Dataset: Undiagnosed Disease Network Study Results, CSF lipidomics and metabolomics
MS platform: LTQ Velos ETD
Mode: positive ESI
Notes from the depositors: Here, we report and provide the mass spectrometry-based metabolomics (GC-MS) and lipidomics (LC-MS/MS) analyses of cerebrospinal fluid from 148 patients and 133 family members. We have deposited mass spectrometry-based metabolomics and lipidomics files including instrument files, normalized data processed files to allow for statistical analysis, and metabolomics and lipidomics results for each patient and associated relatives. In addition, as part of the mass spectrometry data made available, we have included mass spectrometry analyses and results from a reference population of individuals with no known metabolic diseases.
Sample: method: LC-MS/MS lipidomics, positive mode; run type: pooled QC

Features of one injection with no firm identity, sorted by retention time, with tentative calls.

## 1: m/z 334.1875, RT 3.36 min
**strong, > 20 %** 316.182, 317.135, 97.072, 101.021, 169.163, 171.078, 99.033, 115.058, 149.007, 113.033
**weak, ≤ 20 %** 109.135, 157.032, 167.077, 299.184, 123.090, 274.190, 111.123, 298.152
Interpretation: Best ion formula, uncertain: C15H28NO7+. A better scan would help confirm this. Much of the strong signal is not assigned to this ion.

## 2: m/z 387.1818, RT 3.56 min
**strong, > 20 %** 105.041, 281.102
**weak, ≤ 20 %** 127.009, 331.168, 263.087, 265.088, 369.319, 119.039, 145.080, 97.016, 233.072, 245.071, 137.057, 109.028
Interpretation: Best ion formula, uncertain: C22H27O6+. A better scan would help confirm this. Much of the strong signal is not assigned to this ion.

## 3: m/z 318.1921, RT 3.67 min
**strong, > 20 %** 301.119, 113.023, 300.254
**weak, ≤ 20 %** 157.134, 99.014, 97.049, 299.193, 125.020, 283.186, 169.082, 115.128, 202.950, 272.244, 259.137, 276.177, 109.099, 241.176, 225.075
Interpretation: Composition C15H28NO6+; not identified further. A better scan would help confirm this. Much of the strong signal is not assigned to this ion.

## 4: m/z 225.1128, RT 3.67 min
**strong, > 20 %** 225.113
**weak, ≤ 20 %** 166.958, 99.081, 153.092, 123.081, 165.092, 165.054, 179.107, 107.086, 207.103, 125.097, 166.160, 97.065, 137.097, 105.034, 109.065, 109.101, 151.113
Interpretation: Best ion formula, uncertain: C12H17O4+. The call may need more than this one scan.
Peak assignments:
  97.065 = C6H9O+ (C6H8O3 lost)
  99.081 = C6H11O+ (C6H6O3 lost)
  105.034 = C7H5O+ (C5H12O3 lost)
  107.086 = C8H11+ (C4H6O4 lost)
  109.065 = C7H9O+ (C5H8O3 lost)
  109.101 = C8H13+ (C4H4O4 lost)
  123.081 = C8H11O+ (C4H6O3 lost)
  125.097 = C8H13O+ (C4H4O3 lost)
  137.097 = C9H13O+ (C3H4O3 lost)
  151.113 = C10H15O+ (C2H2O3 lost)
  153.092 = C9H13O2+ (C3H4O2 lost)
  165.054 = C9H9O3+ (C3H8O lost)
  165.092 = C10H13O2+ (C2H4O2 lost)
  179.107 = C11H15O2+ (CH2O2 lost)
  207.103 = C12H15O3+ (H2O lost)
  225.113 = precursor

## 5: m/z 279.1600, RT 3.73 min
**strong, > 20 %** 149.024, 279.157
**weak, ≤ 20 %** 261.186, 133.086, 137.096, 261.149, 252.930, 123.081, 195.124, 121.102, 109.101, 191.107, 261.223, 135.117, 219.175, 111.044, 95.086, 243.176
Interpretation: Ion C16H23O4+, likely [M+H]+ of C16H22O4; structure open. Class: Benzene and substituted derivatives.
Chance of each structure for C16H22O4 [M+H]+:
  Dibutyl phthalate, CCCCOC(=O)c1ccccc1C(=O)OCCCC: 27%
  Diisobutyl phthalate, CC(C)COC(=O)c1ccccc1C(=O)OCC(C)C: 8%
  MEHP, CCCCC(CC)COC(=O)c1ccccc1C(=O)O: 8%
  Octyl hydrogen phthalate, CCCCCCCCOC(=O)c1ccccc1C(=O)O: 5%
  other: 52%
Peak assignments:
  95.086 = C7H11+ (C9H12O4 lost)
  109.101 = C8H13+ (C8H10O4 lost)
  111.044 = C6H7O2+ (C10H16O2 lost)
  121.102 = C9H13+ (C7H10O4 lost)
  123.081 = C8H11O+ (C8H12O3 lost)
  135.117 = C10H15+ (C6H8O4 lost)
  137.096 = C9H13O+ (C7H10O3 lost)
  149.024 = C8H5O3+ (C8H18O lost)
  191.107 = C12H15O2+ (C4H8O2 lost)
  261.149 = C16H21O3+ (H2O lost)

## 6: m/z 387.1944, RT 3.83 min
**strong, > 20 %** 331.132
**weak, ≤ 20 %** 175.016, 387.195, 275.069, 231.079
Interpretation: Tentative formulas, best first: C19H32O6P+ (100% of fragment height). Precursor loses C4H8 to 331.132.

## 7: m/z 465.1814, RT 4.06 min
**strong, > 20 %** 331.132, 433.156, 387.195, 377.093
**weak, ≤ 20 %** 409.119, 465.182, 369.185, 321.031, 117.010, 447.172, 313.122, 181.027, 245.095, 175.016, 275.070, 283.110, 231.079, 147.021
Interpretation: Tentative formulas, best first: C20H35O8P2+ (100% of fragment height). The first would be C20H34O8P2 as [M+H]+. Assuming C20H35O8P2+: fragment formulas: 447.172 C20H33O7P2+, 433.156 C19H31O7P2+, 409.119 C16H27O8P2+, 377.093 C15H23O7P2+, 369.185 C19H30O5P+, 321.031 C11H15O7P2+, 313.122 C15H22O5P+, 181.027 C5H10O5P+. Precursor loses CH4O to 433.156, C4H8 to 409.119.

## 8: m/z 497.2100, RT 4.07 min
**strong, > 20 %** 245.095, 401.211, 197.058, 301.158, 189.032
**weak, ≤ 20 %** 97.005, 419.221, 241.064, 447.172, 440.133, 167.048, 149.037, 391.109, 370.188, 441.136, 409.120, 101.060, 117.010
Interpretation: Best ion formula, uncertain: C21H39O9P2+.
Peak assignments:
  97.005 = CH6O3P+
  149.037 = C5H10O3P+
  167.048 = C5H12O4P+
  189.032 = C7H10O4P+
  197.058 = C6H14O5P+
  241.064 = C11H14O4P+
  245.095 = C11H18O4P+
  301.158 = C15H26O4P+ (C6H13O5P lost)
  401.211 = C20H34O6P+ (CH5O3P lost)
  447.172 = C20H33O7P2+ (CH6O2 lost)

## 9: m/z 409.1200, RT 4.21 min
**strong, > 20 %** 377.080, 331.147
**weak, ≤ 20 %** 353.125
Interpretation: Likely metal adduct ion. A better scan would help confirm this.

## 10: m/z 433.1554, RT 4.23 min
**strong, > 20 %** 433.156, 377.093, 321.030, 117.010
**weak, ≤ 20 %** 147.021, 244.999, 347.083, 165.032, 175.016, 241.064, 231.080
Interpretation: Best ion formula, uncertain: C19H31O7P2+.
Chance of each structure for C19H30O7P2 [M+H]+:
  CC(C)(C)c1ccc(OP2(=O)OCC3(COP(=O)(O)C3)CO2)c(C(C)(C)C)c1 (in silico): 16%
  other: 84%
Peak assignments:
  147.021 = C5H8O3P+
  165.032 = C5H10O4P+
  175.016 = C6H8O4P+
  244.999 = C5H11O7P2+ (C14H20 lost)
  321.030 = C11H15O7P2+ (C8H16 lost)
  347.083 = C14H21O6P2+ (C5H10O lost)
  377.093 = C15H23O7P2+ (C4H8 lost)
  433.156 = precursor

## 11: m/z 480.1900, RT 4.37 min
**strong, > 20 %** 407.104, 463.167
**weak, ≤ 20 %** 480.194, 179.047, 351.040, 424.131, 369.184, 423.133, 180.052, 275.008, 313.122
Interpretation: Unassigned.

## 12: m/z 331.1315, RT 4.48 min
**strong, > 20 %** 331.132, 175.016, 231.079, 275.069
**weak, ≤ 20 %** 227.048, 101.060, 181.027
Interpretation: Best ion formula, uncertain: C15H24O6P+.
Chance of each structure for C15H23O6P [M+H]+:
  CCCCOP(=O)(OCC1(CO)COC1)Oc1ccccc1 (in silico): 15%
  other: 85%
Peak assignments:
  101.060 = C5H9O2+
  175.016 = C6H8O4P+ (C9H16O2 lost)
  227.048 = C10H12O4P+ (C5H12O2 lost)
  231.079 = C10H16O4P+ (C5H8O2 lost)
  275.069 = C11H16O6P+ (C4H8 lost)
  331.132 = precursor

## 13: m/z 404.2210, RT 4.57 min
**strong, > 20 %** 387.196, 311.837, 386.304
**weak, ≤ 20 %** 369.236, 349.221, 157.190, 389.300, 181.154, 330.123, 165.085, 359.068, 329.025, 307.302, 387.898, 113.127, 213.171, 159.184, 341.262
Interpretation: Best ion formula, uncertain: C22H26N7O+. A better scan would help confirm this.

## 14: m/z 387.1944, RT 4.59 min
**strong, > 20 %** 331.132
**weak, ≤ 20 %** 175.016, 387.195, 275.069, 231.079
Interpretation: Tentative formulas, best first: C19H32O6P+ (100% of fragment height). Precursor loses C4H8 to 331.132.

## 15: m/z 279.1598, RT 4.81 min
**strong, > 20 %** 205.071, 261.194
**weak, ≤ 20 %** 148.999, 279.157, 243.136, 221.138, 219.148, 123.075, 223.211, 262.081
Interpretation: Composition C16H23O4+; not identified further. A better scan would help confirm this. Much of the strong signal is not assigned to this ion.

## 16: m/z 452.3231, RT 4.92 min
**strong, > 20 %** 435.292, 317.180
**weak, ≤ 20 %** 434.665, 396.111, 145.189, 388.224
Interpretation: Composition C22H46NO8+; not identified further. A better scan would help confirm this.

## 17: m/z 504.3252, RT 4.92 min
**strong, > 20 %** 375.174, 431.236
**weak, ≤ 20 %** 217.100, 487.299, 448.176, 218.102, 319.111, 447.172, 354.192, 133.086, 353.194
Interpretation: Best ion formula, uncertain: C29H47NO4P+.
Chance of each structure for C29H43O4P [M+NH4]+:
  CC(C)(C)c1cc2c(c(C(C)(C)C)c1)OP(=O)(O)Oc1c(cc(C(C)(C)C)cc1C(C)(C)C)C2: 47%
  other: 53%
Peak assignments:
  217.100 = C10H18O3P+
  319.111 = C17H20O4P+ (C12H27N lost)
  375.174 = C21H28O4P+ (C8H19N lost)
  431.236 = C25H36O4P+ (C4H11N lost)
  487.299 = C29H44O4P+ (NH3 lost)

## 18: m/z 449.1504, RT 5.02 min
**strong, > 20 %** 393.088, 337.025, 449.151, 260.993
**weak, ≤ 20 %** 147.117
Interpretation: Tentative formulas, best first: C19H31O8P2+ (100% of fragment height). Precursor loses C4H8 to 393.088.

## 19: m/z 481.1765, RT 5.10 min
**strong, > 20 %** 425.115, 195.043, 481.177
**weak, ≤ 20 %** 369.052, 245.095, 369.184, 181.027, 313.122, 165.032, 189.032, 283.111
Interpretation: Tentative formulas, best first: C20H35O9P2+ (100% of fragment height); C25H31NaO6P+ (100% of fragment height). Precursor loses C4H8 to 425.115.

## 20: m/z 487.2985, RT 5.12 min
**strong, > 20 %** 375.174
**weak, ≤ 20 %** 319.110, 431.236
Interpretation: Tentatively CC(C)(C)c1cc2c(c(C(C)(C)C)c1)OP(=O)(O)Oc1c(cc(C(C)(C)C)cc1C(C)(C)C)C2 (C29H43O4P, [M+H]+). Class: Organic phosphoric acids and derivatives.
Chance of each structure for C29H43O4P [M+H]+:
  CC(C)(C)c1cc2c(c(C(C)(C)C)c1)OP(=O)(O)Oc1c(cc(C(C)(C)C)cc1C(C)(C)C)C2: 54%
  CC(C)(C)c1ccc2c(C(C)(C)C)c1Cc1c(C(C)(C)C)ccc(c1C(C)(C)C)OP(=O)(O)O2: 4%
  COP1(=O)Oc2c(cc(C(C)(C)C)cc2C(C)(C)C)-c2cc(C(C)(C)C)cc(C(C)(C)C)c2O1: 4%
  CC(C)(C)c1cc2c(c(C(C)(C)C)c1)Cc1c(cc(C(C)(C)C)cc1C(C)(C)C)OP(=O)(O)O2: 4%
  other: 34%
Peak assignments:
  319.110 = C17H20O4P+ (C12H24 lost)
  375.174 = C21H28O4P+ (C8H16 lost)
  431.236 = C25H36O4P+ (C4H8 lost)

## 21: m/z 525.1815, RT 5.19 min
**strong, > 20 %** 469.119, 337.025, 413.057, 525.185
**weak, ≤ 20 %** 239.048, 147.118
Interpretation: Best ion formula, uncertain: C25H35O8P2+.
Chance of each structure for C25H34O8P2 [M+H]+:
  CC(C)(C)c1ccc(OP2(=O)OCC3(COP(=O)(Oc4ccccc4)OC3)CO2)c(C(C)(C)C)c1 (in silico): 13%
  other: 87%
Peak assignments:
  147.118 = C11H15+
  239.048 = C11H12O4P+
  337.025 = C11H15O8P2+ (C14H20 lost)
  413.057 = C17H19O8P2+ (C8H16 lost)
  469.119 = C21H27O8P2+ (C4H8 lost)
  525.185 = precursor

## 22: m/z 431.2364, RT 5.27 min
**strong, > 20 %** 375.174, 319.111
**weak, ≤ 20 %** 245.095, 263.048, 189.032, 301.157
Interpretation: Tentative formulas, best first: C25H36O4P+ (100% of fragment height). Precursor loses C4H8 to 375.174.

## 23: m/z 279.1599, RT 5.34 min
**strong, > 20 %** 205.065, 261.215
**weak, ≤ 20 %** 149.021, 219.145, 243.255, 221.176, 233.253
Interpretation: Best ion formula, uncertain: C16H23O4+. A better scan would help confirm this. Much of the strong signal is not assigned to this ion.

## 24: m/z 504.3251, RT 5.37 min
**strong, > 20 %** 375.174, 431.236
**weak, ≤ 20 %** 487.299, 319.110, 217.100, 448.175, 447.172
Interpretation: Best ion formula, uncertain: C29H47NO4P+.
Chance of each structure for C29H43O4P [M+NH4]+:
  CC(C)(C)c1cc2c(c(C(C)(C)C)c1)OP(=O)(O)Oc1c(cc(C(C)(C)C)cc1C(C)(C)C)C2: 47%
  other: 53%
Peak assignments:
  217.100 = C10H18O3P+
  319.110 = C17H20O4P+ (C12H27N lost)
  375.174 = C21H28O4P+ (C8H19N lost)
  431.236 = C25H36O4P+ (C4H11N lost)
  487.299 = C29H44O4P+ (NH3 lost)

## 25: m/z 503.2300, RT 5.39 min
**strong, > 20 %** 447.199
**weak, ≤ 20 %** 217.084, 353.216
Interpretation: Best ion formula, uncertain: C28H31N4O5+. A better scan would help confirm this.
